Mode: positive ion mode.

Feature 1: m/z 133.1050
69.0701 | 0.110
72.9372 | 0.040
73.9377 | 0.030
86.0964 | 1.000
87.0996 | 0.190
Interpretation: [M+H]+ of C6H13NO2; a weak lead is Isoleucine, CCC(C)C(N)C(=O)O or something close to it. What was isolated is the M+1 isotope of that ion. Confidence 0.53. Observed at 29 s.

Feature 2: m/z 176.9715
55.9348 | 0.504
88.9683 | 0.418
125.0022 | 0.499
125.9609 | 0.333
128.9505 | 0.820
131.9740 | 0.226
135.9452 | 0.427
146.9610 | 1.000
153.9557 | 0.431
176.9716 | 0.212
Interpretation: Reads as inorganic or metal-containing ion. Confidence 0.80. Observed at 36 s.

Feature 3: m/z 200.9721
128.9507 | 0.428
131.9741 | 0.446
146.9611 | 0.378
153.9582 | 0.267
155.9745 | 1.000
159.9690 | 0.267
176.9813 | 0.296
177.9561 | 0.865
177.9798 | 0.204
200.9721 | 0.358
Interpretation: Reads as inorganic or metal-containing ion. This scan alone may not settle the call. Confidence 0.76. Observed at 79 s.

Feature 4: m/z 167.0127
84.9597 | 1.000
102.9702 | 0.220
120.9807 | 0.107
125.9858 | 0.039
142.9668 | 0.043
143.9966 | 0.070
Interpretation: Reads as inorganic or metal-containing ion. Confidence 0.80. Observed at 128 s.

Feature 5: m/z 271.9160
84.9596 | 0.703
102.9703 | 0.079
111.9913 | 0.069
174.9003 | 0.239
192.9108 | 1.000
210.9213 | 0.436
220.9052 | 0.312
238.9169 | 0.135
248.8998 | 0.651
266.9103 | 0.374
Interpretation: Reads as inorganic or metal-containing ion. Confidence 0.80. Observed at 159 s.

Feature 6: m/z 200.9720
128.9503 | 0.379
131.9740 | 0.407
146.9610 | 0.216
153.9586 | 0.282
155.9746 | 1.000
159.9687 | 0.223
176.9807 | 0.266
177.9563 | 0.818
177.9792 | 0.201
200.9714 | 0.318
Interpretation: Reads as inorganic or metal-containing ion. This scan alone may not settle the call. Confidence 0.77. Observed at 185 s.

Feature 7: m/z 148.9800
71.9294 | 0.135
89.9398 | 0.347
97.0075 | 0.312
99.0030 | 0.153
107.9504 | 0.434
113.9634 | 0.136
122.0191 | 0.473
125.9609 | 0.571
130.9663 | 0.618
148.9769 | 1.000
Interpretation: Reads as inorganic or metal-containing ion. Confidence 0.80. Observed at 196 s.

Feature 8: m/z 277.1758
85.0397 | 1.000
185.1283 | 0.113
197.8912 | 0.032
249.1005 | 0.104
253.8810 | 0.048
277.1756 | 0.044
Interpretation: Ion formula probably C12H25N2O5+. The call may need more than this one scan. Confidence 0.66. Observed at 209 s.
Fragment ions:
- 85.0397: C3H5N2O+
- 185.1283: C9H17N2O2+ loss of C3H8O3
- 277.1756: precursor

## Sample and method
Source given for the study: food fermentation metagenome
Mass spectrometer: Q Exactive
Preparation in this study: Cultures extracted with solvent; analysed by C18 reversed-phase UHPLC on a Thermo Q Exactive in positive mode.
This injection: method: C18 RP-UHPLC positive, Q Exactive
Study: cheese cultures - Jan 2018
Keywords: cheese, bacteria, fungi, untargeted
